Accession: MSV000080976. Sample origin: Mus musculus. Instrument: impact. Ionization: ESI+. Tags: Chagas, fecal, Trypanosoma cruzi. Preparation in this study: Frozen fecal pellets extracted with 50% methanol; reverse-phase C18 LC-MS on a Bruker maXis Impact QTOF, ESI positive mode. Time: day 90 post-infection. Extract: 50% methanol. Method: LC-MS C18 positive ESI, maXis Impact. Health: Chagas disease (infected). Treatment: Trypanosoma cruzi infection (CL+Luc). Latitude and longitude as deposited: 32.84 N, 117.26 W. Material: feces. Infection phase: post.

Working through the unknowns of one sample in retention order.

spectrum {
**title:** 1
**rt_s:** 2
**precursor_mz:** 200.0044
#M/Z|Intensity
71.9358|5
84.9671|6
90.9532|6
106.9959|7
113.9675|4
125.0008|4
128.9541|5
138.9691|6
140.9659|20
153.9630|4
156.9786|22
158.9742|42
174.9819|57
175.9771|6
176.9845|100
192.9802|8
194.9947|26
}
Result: Reads as inorganic or metal-containing ion.

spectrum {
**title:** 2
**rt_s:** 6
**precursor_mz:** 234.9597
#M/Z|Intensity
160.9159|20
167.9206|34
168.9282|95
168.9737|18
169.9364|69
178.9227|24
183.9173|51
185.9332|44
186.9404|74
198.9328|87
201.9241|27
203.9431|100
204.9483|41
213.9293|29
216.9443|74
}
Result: Reads as inorganic or metal-containing ion.

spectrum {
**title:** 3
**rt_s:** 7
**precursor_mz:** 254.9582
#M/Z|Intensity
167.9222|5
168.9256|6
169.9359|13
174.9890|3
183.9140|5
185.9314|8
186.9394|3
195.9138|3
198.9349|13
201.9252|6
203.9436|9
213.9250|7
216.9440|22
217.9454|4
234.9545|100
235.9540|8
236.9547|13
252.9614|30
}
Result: Reads as inorganic or metal-containing ion.

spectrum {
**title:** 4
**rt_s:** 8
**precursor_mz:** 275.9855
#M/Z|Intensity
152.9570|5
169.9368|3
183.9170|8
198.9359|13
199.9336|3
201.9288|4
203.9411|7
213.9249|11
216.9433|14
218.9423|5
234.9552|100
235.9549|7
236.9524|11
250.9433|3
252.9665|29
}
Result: Reads as inorganic or metal-containing ion.

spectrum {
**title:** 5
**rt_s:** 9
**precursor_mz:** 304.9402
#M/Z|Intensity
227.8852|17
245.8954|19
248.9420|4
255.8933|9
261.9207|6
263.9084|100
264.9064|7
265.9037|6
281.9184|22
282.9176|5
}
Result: Reads as inorganic or metal-containing ion.

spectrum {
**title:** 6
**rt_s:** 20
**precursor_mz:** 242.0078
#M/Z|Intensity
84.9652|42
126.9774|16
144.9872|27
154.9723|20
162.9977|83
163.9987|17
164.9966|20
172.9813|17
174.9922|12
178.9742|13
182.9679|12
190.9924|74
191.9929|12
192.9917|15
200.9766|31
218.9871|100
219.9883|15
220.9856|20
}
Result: Reads as inorganic or metal-containing ion.

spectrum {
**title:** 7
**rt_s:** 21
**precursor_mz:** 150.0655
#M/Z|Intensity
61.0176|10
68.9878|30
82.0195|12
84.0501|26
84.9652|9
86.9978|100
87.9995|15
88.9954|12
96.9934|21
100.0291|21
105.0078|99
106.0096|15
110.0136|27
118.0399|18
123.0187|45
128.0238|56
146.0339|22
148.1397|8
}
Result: Precursor loses CH4O to 118.0399, C2H7N to 105.0078.

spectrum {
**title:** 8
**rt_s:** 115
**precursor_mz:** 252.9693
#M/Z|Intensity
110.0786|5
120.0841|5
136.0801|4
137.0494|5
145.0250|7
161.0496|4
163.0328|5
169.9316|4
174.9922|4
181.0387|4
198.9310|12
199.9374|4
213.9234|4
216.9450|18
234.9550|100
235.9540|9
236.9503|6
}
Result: Reads as inorganic or metal-containing ion.

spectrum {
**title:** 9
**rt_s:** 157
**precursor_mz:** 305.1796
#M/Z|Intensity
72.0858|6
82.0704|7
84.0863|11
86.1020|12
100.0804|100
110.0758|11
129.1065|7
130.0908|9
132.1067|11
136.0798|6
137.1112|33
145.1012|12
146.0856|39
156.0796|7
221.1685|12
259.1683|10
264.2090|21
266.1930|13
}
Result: Best ion formula, uncertain: C14H26NO6+. What was isolated is the M+1 isotope of that ion.

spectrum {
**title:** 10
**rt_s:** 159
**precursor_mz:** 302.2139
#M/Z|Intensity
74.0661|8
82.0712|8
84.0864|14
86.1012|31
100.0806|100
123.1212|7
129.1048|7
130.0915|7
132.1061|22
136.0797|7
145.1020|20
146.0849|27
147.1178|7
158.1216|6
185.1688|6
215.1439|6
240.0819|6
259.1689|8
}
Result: No annotation.

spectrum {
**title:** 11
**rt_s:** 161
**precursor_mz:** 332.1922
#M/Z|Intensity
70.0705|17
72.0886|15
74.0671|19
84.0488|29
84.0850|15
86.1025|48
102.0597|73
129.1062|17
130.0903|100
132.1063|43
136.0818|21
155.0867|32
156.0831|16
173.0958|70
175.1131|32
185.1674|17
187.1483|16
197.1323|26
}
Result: No annotation.

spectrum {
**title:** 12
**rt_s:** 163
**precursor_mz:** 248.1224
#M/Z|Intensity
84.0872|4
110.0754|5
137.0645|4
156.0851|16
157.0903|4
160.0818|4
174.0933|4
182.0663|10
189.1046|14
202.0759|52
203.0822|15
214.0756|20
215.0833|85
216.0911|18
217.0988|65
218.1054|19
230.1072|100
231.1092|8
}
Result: Reads as metal adduct ion.

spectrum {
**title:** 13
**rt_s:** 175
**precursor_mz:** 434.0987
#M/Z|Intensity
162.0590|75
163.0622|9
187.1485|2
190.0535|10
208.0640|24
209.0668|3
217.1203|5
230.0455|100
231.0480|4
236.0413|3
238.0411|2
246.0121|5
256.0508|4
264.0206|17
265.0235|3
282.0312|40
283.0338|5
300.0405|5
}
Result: Ranked ion formulas (unconfirmed): C15H21N3O10P+, score 0.32.

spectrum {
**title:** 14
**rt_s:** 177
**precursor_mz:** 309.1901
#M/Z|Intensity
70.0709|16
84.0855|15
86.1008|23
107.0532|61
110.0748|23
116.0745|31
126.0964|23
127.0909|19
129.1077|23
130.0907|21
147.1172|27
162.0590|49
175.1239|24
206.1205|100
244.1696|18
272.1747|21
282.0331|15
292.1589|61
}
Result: Unknown.

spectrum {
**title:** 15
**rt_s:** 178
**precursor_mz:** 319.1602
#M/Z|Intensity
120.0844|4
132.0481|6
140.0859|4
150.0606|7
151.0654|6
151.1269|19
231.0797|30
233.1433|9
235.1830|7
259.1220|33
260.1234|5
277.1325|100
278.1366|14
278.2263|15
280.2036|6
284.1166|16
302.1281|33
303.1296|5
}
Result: Reads as metal adduct ion.

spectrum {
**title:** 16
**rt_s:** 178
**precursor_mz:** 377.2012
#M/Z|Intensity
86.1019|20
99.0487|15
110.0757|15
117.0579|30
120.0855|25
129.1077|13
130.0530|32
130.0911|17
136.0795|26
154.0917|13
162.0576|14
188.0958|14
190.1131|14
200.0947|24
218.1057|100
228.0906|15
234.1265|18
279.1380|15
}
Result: Unknown.

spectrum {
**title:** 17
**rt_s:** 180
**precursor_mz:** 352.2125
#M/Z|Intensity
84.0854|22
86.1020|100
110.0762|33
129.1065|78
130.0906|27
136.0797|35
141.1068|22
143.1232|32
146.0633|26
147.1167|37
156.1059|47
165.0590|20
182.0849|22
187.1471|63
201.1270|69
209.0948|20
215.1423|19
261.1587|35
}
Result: No confident match or formula.

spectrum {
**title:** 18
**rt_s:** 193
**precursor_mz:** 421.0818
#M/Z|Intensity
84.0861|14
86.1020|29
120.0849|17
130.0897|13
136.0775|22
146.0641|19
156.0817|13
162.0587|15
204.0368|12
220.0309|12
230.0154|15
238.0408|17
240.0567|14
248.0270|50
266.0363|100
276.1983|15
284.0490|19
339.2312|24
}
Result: Unknown.

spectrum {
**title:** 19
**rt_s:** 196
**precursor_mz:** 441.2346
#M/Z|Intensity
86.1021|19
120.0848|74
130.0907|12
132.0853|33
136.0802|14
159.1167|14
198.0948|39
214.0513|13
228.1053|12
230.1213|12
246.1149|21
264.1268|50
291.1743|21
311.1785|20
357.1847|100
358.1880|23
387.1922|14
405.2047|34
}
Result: No annotation.

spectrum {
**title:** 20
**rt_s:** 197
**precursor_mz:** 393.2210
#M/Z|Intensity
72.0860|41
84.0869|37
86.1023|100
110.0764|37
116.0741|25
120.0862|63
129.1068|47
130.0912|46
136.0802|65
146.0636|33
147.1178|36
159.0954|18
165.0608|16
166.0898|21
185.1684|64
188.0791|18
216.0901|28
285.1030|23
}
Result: Unknown.

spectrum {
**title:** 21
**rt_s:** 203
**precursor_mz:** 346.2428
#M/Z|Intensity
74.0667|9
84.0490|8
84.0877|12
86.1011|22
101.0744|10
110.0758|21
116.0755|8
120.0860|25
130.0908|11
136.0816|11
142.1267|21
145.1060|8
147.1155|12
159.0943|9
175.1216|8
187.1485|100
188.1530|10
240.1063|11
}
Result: Best ion formula, uncertain: C21H32NO3+. This scan alone may not settle the call. Much of the strong signal is not assigned to this ion.

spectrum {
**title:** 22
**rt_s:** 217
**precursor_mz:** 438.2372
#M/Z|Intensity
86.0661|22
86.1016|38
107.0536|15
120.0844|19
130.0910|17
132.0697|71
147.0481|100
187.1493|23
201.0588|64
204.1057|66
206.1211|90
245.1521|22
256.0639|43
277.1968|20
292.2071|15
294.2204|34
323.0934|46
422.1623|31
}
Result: Best ion formula, uncertain: C25H32N3O4+. This scan alone may not settle the call. Much of the strong signal is not assigned to this ion.

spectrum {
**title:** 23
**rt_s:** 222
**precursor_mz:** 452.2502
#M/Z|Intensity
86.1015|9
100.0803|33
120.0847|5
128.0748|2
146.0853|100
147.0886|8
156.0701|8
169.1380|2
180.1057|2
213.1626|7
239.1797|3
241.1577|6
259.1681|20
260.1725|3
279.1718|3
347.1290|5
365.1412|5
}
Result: Best ion formula, uncertain: C20H38NO10+. This spectrum alone may not be enough to confirm it. Much of the strong signal is not assigned to this ion.

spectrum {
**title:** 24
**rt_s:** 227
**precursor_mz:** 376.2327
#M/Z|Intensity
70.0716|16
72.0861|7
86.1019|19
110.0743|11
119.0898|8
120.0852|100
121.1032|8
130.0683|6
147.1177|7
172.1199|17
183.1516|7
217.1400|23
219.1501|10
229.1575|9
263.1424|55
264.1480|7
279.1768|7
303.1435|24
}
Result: No annotation.

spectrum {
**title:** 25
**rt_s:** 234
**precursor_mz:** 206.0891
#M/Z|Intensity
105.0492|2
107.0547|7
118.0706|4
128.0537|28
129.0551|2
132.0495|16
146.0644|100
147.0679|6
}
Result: Ranked ion formulas (unconfirmed): C8H11F3N3+, score 1.00. Top candidate: [M+H]+ of C8H10F3N3.
